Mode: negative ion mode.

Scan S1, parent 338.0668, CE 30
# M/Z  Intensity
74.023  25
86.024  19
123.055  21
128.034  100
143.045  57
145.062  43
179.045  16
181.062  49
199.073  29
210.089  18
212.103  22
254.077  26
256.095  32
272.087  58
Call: Likely NC(CCC(=O)NC(CS(=O)O)C(=O)NCC(=O)O)C(=O)O or a close isomer (C10H17N3O8S, [M-H]-). Likely class: Carboxylic acids and derivatives. Retention 1.6 min.
Peak formulas, by exact mass: 74.023 C2H4NO2-; 86.024 C3H4NO2-; 123.055 C6H7N2O-; 128.034 C5H6NO3-; 143.045 C5H7N2O3-; 145.062 C5H9N2O3-; 179.045 C8H7N2O3-; 212.103 C9H14N3O3-; 254.077 C10H12N3O5- loss of H4O3S; 272.087 C10H14N3O6- loss of H2O2S
Candidates for C10H17N3O8S [M-H]-, with the chance of each: NC(CCC(=O)NC(CS(=O)O)C(=O)NCC(=O)O)C(=O)O, p=70%; other, p=30%

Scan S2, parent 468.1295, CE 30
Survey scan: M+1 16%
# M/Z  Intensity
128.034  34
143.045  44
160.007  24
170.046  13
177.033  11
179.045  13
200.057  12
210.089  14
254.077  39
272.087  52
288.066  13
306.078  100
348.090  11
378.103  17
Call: Likely formula C16H27N3O11S ([M-H]-, ion C16H26N3O11S-). Likely class: Carboxylic acids and derivatives. Retention 1.8 min.
Peak formulas, by exact mass: 128.034 C5H6NO3-; 143.045 C5H7N2O3-; 179.045 C8H7N2O3-; 200.057 C11H8N2O2-•; 210.089 C6H16N3O3S-; 254.077 C12H14O6-•; 272.087 C10H14N3O6-; 348.090 C13H18NO10-

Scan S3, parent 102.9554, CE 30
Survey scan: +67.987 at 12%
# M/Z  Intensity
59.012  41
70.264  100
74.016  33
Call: Likely inorganic or metal-containing ion. A better scan would help confirm this. Retention 1.6 min.

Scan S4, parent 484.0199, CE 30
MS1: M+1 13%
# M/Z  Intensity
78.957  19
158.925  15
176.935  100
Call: Likely inorganic or metal-containing ion. Retention 1.6 min.

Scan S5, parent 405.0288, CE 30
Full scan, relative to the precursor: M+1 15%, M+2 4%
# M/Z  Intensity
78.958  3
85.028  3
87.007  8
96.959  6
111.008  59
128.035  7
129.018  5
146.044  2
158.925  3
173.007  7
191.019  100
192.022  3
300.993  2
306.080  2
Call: No confident formula. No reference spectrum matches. Retention 1.8 min.

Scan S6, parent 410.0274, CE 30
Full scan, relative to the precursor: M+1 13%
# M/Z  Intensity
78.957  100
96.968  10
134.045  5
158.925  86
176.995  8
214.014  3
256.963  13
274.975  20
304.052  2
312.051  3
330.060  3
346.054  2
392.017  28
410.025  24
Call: [M-H]- of C10H15N5O9P2, probably 2'-deoxyadenosine 5'-diphosphate, Nc1ncnc2c1ncn2C1CC(O)C(COP(=O)(O)OP(=O)(O)O)O1. Much of the strong signal is not assigned to this ion. Retention 1.6 min.

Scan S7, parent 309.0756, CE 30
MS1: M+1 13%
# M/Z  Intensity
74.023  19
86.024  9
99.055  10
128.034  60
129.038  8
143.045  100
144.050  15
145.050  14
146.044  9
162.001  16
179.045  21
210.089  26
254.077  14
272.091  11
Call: No confident formula. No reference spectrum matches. Retention 1.6 min.

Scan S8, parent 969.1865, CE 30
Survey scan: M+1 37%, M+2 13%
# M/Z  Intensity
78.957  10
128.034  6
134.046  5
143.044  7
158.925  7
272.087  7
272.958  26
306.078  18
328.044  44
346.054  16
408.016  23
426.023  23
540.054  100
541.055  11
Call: No confident formula. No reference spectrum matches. Retention 1.6 min.

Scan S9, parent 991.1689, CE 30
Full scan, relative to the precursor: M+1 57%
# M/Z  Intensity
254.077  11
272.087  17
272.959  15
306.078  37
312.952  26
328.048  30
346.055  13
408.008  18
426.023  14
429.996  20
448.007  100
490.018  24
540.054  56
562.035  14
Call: No confident formula. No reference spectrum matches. Retention 1.7 min.

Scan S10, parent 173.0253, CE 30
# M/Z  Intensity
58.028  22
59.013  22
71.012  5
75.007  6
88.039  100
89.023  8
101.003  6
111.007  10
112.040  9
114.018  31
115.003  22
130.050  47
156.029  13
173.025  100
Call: No confident formula. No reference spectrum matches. Retention 1.7 min.

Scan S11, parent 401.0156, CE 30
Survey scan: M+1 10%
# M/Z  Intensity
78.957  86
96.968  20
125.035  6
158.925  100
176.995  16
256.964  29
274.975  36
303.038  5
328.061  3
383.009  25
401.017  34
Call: Ion formula C10H15N2O11P2-; adduct and structure open. Retention 1.7 min.

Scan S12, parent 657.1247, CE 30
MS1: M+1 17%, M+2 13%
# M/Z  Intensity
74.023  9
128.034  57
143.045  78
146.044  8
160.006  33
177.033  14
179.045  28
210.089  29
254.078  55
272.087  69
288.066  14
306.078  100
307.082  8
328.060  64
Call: The ion at 328.060 would be the monomer if this is a proton-bound dimer. No confident formula. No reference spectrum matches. Retention 1.6 min.

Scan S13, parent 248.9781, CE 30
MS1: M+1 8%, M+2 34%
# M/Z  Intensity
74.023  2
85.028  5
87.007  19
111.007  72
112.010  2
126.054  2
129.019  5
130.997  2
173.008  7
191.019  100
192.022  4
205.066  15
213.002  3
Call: No confident formula. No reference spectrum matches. Retention 1.8 min.

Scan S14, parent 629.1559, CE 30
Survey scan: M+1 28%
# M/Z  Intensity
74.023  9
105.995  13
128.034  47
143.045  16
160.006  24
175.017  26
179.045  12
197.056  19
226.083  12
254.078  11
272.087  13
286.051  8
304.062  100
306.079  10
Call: No confident formula. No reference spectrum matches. Retention 1.7 min.

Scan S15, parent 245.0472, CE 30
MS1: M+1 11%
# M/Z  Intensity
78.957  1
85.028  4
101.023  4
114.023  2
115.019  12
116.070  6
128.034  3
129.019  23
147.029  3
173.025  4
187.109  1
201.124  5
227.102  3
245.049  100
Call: No confident formula. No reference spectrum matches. Retention 1.7 min.

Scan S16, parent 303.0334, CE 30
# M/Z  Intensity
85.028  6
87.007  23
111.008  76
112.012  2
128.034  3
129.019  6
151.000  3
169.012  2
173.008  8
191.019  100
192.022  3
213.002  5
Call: No confident formula. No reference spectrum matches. Retention 1.7 min.

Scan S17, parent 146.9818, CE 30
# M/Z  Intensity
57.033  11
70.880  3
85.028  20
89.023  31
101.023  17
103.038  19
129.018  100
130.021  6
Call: No confident formula. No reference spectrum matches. Retention 1.7 min.

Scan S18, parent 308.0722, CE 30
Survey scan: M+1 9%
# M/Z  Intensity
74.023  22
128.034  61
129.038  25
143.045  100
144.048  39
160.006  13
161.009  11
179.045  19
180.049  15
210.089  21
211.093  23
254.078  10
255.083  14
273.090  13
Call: No confident formula. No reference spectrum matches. Retention 1.7 min.

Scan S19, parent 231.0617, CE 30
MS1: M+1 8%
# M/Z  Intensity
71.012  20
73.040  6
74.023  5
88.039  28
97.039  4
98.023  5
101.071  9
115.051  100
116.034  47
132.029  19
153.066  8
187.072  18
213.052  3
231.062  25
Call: Likely 2-[(2-acetamidoacetyl)amino]butanedioic acid, CC(=O)NCC(=O)NC(CC(=O)O)C(=O)O or a close isomer (C8H12N2O6, [M-H]-). Likely class: Carboxylic acids and derivatives. Retention 1.6 min.
Peak formulas, by exact mass: 71.012 C3H3O2-; 73.040 C2H5N2O-; 74.023 C2H4NO2-; 88.039 C3H6NO2-; 101.071 C4H9N2O-; 115.051 C4H7N2O2-; 116.034 C4H6NO3-; 132.029 C4H6NO4- loss of C4H5NO2; 153.066 C7H9N2O2- loss of CH2O4; 231.062 precursor
Candidates for C8H12N2O6 [M-H]-, with the chance of each: 2-[(2-acetamidoacetyl)amino]butanedioic acid, CC(=O)NCC(=O)NC(CC(=O)O)C(=O)O, p=75%; other, p=25%

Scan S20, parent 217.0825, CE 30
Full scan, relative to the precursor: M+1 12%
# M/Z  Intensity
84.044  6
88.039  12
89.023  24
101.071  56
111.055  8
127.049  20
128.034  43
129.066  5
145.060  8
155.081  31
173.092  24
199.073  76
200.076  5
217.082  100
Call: Ion formula C8H13N2O5-; adduct and structure open. Likely class: Carboxylic acids and derivatives. Retention 1.7 min.
Peak formulas, by exact mass: 84.044 C4H6NO-; 88.039 C3H6NO2-; 89.023 C3H5O3-; 101.071 C4H9N2O-; 111.055 C5H7N2O-; 127.049 C5H7N2O2- loss of C3H6O3; 128.034 C5H6NO3- loss of C3H7NO2; 129.066 C5H9N2O2- loss of C3H4O3; 145.060 C5H9N2O3- loss of C3H4O2; 155.081 C7H11N2O2- loss of CH2O3; 173.092 C7H13N2O3- loss of CO2; 217.082 precursor

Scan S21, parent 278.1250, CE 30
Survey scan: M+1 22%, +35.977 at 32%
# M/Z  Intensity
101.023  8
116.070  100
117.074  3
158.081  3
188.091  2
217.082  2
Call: Tentative composition C11H20NO7-. This spectrum alone may not be enough to confirm it. Retention 1.7 min.
Peak formulas, by exact mass: 101.023 C4H5O3-; 116.070 C5H10NO2-

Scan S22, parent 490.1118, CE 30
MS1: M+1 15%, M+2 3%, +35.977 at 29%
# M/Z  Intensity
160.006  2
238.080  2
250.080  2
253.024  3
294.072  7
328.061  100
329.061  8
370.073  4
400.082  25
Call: Likely formula C16H27N3O11S ([M+Na-2H]-, ion C16H25N3NaO11S-). Likely class: Carboxylic acids and derivatives. This ion alone may not settle the call. Retention 1.8 min.
Peak formulas, by exact mass: 400.082 C14H19NNaO11- loss of C2H6N2S

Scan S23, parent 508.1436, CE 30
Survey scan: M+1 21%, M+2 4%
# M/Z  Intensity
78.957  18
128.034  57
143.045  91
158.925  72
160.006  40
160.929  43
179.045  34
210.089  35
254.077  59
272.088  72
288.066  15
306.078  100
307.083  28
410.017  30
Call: No confident formula. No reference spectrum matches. Retention 1.8 min.

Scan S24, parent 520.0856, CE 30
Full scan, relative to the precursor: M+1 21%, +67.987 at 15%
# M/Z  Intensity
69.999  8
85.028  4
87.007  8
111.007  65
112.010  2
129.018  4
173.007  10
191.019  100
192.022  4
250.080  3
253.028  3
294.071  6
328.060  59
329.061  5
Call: No confident formula. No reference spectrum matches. Retention 1.7 min.

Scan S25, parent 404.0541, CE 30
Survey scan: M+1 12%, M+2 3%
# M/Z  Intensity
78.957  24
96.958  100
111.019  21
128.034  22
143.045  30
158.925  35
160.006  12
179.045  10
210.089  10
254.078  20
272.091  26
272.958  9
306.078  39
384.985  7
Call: No confident formula. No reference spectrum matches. Retention 1.6 min.

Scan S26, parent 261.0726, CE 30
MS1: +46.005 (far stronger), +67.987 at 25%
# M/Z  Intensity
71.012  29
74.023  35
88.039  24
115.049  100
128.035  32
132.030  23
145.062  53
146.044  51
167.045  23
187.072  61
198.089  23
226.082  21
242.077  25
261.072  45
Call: Tentative composition C9H13N2O7-. This ion alone may not settle the call. Retention 1.7 min.
Peak formulas, by exact mass: 71.012 C3H3O2-; 74.023 C2H4NO2-; 88.039 C3H6NO2-; 115.049 C4H7N2O2-; 128.035 C5H6NO3-; 132.030 C4H6NO4-; 145.062 C5H9N2O3-; 146.044 C5H8NO4-; 167.045 C7H7N2O3- loss of C2H6O4; 261.072 precursor

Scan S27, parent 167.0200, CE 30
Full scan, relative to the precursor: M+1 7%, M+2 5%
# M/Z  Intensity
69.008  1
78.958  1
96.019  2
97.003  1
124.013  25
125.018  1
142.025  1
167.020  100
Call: Precursor loses HNCO to 124.013. No confident formula. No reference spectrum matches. Retention 1.7 min.

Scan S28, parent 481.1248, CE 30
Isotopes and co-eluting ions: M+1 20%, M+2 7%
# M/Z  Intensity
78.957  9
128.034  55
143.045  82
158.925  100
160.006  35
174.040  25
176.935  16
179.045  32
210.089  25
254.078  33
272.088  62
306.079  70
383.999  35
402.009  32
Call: No confident formula. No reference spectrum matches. Retention 1.7 min.

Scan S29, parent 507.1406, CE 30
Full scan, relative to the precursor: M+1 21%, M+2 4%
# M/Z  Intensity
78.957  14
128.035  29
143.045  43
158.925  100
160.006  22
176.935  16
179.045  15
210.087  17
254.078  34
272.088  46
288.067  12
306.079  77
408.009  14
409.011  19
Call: No confident formula. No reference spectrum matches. Retention 1.8 min.

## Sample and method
Sample origin: Homo sapiens
Mass spectrometer: Agilent 6545 QTOF
Run details: genotype: control (empty vector); strain: MDA-MB-231; extract: 80% methanol; material: breast cancer cells; chromatography: Reversed phase; Agilent InfityLab Poroshell 120 SB-C18 (100 x 2.1mm, 2.7um)
Title: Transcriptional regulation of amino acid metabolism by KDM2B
